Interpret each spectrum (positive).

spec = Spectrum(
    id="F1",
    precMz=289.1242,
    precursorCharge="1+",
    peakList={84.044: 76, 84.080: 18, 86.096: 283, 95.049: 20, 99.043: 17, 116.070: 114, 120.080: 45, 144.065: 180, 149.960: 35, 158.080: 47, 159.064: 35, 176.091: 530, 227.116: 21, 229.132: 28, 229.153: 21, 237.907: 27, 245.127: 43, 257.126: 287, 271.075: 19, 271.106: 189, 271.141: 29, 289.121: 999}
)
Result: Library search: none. Formula: undetermined. Fragments with one fitting formula: 158.080 C7H12NO3+, 144.065 C6H10NO3+, 120.080 C8H10N+, 86.096 C5H12N+, 84.044 C4H6NO+. RT = 3.0 min

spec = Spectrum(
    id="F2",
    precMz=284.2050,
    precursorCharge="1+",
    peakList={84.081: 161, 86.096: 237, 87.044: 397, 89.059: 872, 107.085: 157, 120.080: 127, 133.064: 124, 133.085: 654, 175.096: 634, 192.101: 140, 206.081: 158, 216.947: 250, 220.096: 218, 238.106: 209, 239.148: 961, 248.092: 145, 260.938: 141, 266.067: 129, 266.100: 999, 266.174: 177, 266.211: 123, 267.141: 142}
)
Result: The ion is C12H30NO6+. This scan alone may not settle the call. RT = 3.1 min

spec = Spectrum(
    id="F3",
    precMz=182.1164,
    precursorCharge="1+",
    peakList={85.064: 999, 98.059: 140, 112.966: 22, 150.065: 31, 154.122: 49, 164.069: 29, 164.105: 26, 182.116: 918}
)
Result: C10H16NO2+; most likely C10H15NO2 as [M+H]+. No structure assigned. Estimated probability 0.78. RT = 3.0 min.
Peak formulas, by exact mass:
  182.116 C10H16NO2+ (precursor)
  154.122 C9H16NO+ (loss of CO)
  98.059 C5H8NO+ (loss of C5H8O)
  85.064 C5H9O+ (loss of C5H7NO)

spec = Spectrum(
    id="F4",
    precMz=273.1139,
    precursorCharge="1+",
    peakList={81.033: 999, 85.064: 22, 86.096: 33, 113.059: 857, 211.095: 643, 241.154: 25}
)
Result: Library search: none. Tentative formulas, best first: C13H21O4S+ (82% of fragment height). Top candidate: [M+H]+ of C13H20O4S. If C13H21O4S+: main product ions: 211.095 C11H15O4+, 113.059 C6H9O2+, 81.033 C5H5O+. RT = 3.2 min

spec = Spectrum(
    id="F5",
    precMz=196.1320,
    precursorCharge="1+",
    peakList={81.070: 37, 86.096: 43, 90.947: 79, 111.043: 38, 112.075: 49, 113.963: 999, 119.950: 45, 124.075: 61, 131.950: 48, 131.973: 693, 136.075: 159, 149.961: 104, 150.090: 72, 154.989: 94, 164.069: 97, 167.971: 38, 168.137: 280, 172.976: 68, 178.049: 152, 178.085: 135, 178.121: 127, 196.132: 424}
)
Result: Ion formula probably C11H18NO2+. Another ion of the same compound would help confirm this. Some main peaks are unassigned, so the spectrum may be mixed. RT = 3.8 min

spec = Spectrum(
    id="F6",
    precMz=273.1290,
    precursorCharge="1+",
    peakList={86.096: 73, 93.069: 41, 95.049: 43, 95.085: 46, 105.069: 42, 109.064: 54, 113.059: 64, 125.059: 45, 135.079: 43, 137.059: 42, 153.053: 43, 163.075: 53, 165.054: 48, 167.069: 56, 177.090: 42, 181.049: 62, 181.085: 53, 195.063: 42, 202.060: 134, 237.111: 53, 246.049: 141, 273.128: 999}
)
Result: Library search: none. Formula: undetermined. Fragments with one fitting formula: 135.079 C9H11O+, 109.064 C7H9O+, 105.069 C8H9+, 95.085 C7H11+, 95.049 C6H7O+, 93.069 C7H9+. RT = 3.6 min

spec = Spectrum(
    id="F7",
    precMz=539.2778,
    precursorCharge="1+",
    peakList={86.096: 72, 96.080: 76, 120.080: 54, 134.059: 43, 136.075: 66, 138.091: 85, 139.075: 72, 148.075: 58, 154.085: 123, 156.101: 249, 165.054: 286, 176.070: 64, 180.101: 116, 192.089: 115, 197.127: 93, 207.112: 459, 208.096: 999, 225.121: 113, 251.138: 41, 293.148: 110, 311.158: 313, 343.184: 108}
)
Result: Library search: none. Formula: undetermined. Fragments with one fitting formula: 156.101 C8H14NO2+, 154.085 C8H12NO2+, 139.075 C8H11O2+, 138.091 C8H12NO+, 136.075 C8H10NO+, 120.080 C8H10N+, 96.080 C6H10N+, 86.096 C5H12N+. RT = 3.7 min

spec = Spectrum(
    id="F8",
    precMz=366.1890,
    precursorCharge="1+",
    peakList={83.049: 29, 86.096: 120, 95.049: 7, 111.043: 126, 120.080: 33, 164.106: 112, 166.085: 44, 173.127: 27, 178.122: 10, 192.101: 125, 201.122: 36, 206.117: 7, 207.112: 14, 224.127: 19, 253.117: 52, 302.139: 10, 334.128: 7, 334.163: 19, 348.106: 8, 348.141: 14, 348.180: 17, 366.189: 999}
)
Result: Ion formula probably C19H28NO6+. Estimated probability 0.65. RT = 3.7 min.
Peak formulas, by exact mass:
  366.189 C19H28NO6+ (precursor)
  334.163 C18H24NO5+ (loss of CH4O)
  224.127 C12H18NO3+
  206.117 C12H16NO2+
  192.101 C11H14NO2+
  178.122 C11H16NO+
  166.085 C9H12NO2+
  164.106 C10H14NO+
  120.080 C8H10N+
  111.043 C6H7O2+
  95.049 C6H7O+
  86.096 C5H12N+
  83.049 C5H7O+

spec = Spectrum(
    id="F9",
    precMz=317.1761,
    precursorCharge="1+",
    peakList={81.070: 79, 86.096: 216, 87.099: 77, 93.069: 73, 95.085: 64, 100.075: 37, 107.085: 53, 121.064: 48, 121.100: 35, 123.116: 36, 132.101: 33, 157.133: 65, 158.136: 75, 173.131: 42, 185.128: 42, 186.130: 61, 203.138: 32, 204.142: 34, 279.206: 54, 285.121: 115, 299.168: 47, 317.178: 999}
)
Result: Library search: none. Formula: undetermined. Fragments with one fitting formula: 173.131 C13H17+, 123.116 C9H15+, 121.100 C9H13+, 107.085 C8H11+, 100.075 C5H10NO+, 95.085 C7H11+, 93.069 C7H9+, 86.096 C5H12N+, 81.070 C6H9+. RT = 3.6 min

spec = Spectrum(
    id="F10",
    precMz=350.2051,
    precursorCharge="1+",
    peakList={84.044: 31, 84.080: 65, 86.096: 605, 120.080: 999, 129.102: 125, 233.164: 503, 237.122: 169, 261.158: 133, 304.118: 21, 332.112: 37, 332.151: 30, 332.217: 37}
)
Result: [M+H]+ of C18H27N3O4; a weak lead is Phe-Ile-Ala, CCC(C)C(NC(=O)C(N)Cc1ccccc1)C(=O)NC(C)C(=O)O or something close to it. Estimated probability 0.51. RT = 3.7 min.
Peak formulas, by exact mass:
  261.158 C15H21N2O2+ (loss of C3H7NO2)
  237.122 C12H17N2O3+
  233.164 C14H21N2O+
  129.102 C6H13N2O+
  120.080 C8H10N+
  86.096 C5H12N+
  84.080 C5H10N+
Ranked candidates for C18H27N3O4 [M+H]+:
  Phe-Ile-Ala, CCC(C)C(NC(=O)C(N)Cc1ccccc1)C(=O)NC(C)C(=O)O, p=0.06
  Leu-Phe-Ala, CC(C)CC(N)C(=O)NC(Cc1ccccc1)C(=O)NC(C)C(=O)O, p=0.06
  Ile-Phe-Ala, CCC(C)C(N)C(=O)NC(Cc1ccccc1)C(=O)NC(C)C(=O)O, p=0.04
  Phe-Ala-Ile, CCC(C)C(NC(=O)C(C)NC(=O)C(N)Cc1ccccc1)C(=O)O, p=0.03
  not listed, p=0.81

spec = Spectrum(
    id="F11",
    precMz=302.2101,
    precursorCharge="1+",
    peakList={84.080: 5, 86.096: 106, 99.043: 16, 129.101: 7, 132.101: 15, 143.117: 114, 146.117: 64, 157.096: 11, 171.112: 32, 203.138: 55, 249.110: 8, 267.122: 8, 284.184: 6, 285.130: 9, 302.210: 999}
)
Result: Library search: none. Formula: undetermined. Fragments with one fitting formula: 146.117 C7H16NO2+, 132.101 C6H14NO2+, 99.043 C5H7O2+, 86.096 C5H12N+. RT = 3.5 min

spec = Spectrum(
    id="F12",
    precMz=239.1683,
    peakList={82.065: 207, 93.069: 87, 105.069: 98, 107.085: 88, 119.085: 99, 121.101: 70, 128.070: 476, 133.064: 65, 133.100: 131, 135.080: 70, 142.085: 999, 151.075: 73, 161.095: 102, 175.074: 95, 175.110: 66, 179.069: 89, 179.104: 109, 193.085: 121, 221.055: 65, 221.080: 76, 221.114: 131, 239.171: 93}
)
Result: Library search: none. Formula: undetermined. RT = 3.8 min

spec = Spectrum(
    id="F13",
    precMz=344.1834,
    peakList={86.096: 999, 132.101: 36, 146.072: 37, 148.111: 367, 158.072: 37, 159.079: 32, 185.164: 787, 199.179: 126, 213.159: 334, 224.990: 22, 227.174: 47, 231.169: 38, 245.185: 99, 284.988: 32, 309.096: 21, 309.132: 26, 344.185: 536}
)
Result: Ion formula probably C20H26NO4+. Estimated probability 0.60. RT = 3.7 min.
Peak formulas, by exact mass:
  344.185 C20H26NO4+ (precursor)
  148.111 C10H14N+
  86.096 C5H12N+

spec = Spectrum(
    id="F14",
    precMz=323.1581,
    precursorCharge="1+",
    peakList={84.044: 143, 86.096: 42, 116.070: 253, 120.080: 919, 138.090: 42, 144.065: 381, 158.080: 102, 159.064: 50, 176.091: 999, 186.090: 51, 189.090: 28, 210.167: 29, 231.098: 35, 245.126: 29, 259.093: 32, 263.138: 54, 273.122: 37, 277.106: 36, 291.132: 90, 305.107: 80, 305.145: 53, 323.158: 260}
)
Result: [M+H]+ of C16H22N2O5; probably COC(=O)CCC(NC(=O)C(N)Cc1ccccc1)C(=O)OC or a near isomer. Class: Carboxylic acids and derivatives. Estimated probability 0.72. RT = 3.5 min.
Peak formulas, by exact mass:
  323.158 C16H23N2O5+ (precursor)
  291.132 C15H19N2O4+ (loss of CH4O)
  263.138 C14H19N2O3+ (loss of C2H4O2)
  186.090 C12H12NO+
  176.091 C7H14NO4+
  159.064 C7H11O4+
  158.080 C7H12NO3+
  144.065 C6H10NO3+
  138.090 C8H12NO+
  120.080 C8H10N+
  116.070 C5H10NO2+
  86.096 C5H12N+
  84.044 C4H6NO+
Ranked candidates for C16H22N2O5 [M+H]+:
  COC(=O)CCC(NC(=O)C(N)Cc1ccccc1)C(=O)OC, p=0.72
  not listed, p=0.28

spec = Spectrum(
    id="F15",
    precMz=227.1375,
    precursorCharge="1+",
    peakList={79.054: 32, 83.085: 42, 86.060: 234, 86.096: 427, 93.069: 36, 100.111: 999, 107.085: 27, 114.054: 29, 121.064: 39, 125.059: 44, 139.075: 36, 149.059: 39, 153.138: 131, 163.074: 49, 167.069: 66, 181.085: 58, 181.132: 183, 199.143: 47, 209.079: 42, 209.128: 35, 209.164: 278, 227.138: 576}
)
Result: Ion formula probably C11H19N2O3+. The call may need more than this one scan. Estimated probability 0.83. RT = 3.1 min.
Peak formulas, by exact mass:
  227.138 C11H19N2O3+ (precursor)
  199.143 C10H19N2O2+ (loss of CO)
  181.132 C10H17N2O+ (loss of CH2O2)
  181.085 C10H13O3+ (loss of CH6N2)
  167.069 C9H11O3+ (loss of C2H8N2)
  163.074 C10H11O2+ (loss of CH8N2O)
  153.138 C9H17N2+ (loss of C2H2O3)
  125.059 C7H9O2+
  100.111 C6H14N+
  86.096 C5H12N+
  86.060 C4H8NO+
  83.085 C6H11+

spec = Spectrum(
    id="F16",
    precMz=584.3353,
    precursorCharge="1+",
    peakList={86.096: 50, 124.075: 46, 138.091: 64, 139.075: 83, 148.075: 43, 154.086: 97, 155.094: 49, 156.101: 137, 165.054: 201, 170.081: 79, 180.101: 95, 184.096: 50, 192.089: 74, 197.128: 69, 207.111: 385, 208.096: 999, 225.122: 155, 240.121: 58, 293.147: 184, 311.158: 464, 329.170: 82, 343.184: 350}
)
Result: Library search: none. Formula: undetermined. Fragments with one fitting formula: 156.101 C8H14NO2+, 86.096 C5H12N+. RT = 3.7 min

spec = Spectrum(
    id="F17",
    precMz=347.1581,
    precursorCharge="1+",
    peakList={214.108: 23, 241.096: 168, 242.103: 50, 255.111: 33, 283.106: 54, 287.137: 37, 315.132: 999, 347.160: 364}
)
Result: [M+H]+ of C18H22N2O5; a weak lead is COc1cc(-c2nc3c(n2O)C(=O)CC(C)(C)C3)cc(OC)c1OC or something close to it. Estimated probability 0.52. RT = 3.1 min.
Peak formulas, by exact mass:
  347.160 C18H23N2O5+ (precursor)
  315.132 C17H19N2O4+ (loss of CH4O)
  283.106 C16H15N2O3+ (loss of C2H8O2)
  241.096 C14H13N2O2+

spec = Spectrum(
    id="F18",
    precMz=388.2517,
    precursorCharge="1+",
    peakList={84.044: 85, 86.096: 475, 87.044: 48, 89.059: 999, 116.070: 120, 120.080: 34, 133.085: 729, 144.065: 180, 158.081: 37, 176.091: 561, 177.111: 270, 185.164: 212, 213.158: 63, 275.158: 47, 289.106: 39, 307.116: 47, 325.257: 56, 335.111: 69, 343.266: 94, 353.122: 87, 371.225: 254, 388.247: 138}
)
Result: Ion formula probably C16H38NO9+. Estimated probability 0.74. RT = 3.5 min.
Peak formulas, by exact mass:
  388.247 C16H38NO9+ (precursor)
  371.225 C16H35O9+ (loss of NH3)
  177.111 C8H17O4+
  176.091 C7H14NO4+
  133.085 C6H13O3+
  89.059 C4H9O2+
  87.044 C4H7O2+

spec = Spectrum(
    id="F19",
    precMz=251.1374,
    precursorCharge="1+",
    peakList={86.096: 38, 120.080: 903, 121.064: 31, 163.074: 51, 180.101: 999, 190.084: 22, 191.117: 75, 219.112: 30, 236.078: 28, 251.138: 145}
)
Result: [M+H]+ of C13H18N2O3; a weak lead is COC(=O)C(Cc1ccccc1)NC(=O)C(C)N or something close to it. Estimated probability 0.64. RT = 3.0 min.
Peak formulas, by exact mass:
  251.138 C13H19N2O3+ (precursor)
  191.117 C11H15N2O+ (loss of C2H4O2)
  180.101 C10H14NO2+ (loss of C3H5NO)
  163.074 C10H11O2+ (loss of C3H8N2O)
  120.080 C8H10N+
Ranked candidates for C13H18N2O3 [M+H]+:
  COC(=O)C(Cc1ccccc1)NC(=O)C(C)N, p=0.64
  not listed, p=0.36

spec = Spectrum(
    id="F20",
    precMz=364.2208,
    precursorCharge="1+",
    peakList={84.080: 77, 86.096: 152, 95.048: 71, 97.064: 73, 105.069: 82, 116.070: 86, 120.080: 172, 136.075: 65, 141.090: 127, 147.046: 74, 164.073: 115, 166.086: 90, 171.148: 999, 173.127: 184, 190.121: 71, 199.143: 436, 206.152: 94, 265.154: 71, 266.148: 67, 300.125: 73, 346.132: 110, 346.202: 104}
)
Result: [M+H]+ of C19H29N3O4; a weak lead is Val-Val-Phe, CC(C)C(N)C(=O)NC(C(=O)NC(Cc1ccccc1)C(=O)O)C(C)C or something close to it. Class: Polypeptides. This scan alone may not settle the call. Estimated probability 0.67. RT = 3.7 min.
Peak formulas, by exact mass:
  266.148 C13H20N3O3+ (loss of C6H10O)
  206.152 C13H20NO+
  199.143 C10H19N2O2+
  190.121 C12H16NO+
  173.127 C8H17N2O2+
  171.148 C9H19N2O+
  166.086 C9H12NO2+
  141.090 C8H13O2+
  136.075 C8H10NO+
  120.080 C8H10N+
  116.070 C5H10NO2+
  105.069 C8H9+
  97.064 C6H9O+
  95.048 C6H7O+
  86.096 C5H12N+
  84.080 C5H10N+
Ranked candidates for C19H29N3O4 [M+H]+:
  Val-Val-Phe, CC(C)C(N)C(=O)NC(C(=O)NC(Cc1ccccc1)C(=O)O)C(C)C, p=0.67
  not listed, p=0.33

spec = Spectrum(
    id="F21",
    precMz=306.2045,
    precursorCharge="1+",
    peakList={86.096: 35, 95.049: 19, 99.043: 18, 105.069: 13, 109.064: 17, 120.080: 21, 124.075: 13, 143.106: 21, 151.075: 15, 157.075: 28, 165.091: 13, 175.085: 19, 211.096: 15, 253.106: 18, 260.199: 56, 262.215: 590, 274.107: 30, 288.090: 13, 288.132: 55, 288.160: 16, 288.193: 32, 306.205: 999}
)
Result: C18H28NO3+; most likely C18H27NO3 as [M+H]+. No structure assigned. Estimated probability 0.81. RT = 3.1 min.
Peak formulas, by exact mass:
  306.205 C18H28NO3+ (precursor)
  288.193 C18H26NO2+ (loss of H2O)
  262.215 C17H28NO+ (loss of CO2)
  260.199 C17H26NO+ (loss of CH2O2)
  86.096 C5H12N+

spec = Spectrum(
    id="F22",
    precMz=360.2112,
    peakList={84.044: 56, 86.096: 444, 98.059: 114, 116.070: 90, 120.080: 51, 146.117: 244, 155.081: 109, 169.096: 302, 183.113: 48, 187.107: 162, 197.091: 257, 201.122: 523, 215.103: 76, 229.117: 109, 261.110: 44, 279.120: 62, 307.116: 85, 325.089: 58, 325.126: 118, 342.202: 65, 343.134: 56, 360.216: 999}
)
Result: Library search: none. Tentative formulas, best first: C16H30N3O6+ (74% of fragment height). Fragments with one fitting formula: 169.096 C8H13N2O2+, 155.081 C7H11N2O2+, 146.117 C7H16NO2+, 120.080 C8H10N+, 116.070 C5H10NO2+, 98.059 C5H8NO+, 86.096 C5H12N+, 84.044 C4H6NO+. RT = 3.8 min

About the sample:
Source given for the study: environmental samples
Instrument: Q Exactive
Setting: BEAST 2018 mesocosm experiment
Bloom: 3
Material: seawater dissolved organic matter
Extract: PPL solid-phase extraction
Title: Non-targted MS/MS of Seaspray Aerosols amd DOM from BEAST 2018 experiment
Tags: DOM, Seaspray, Aerosol
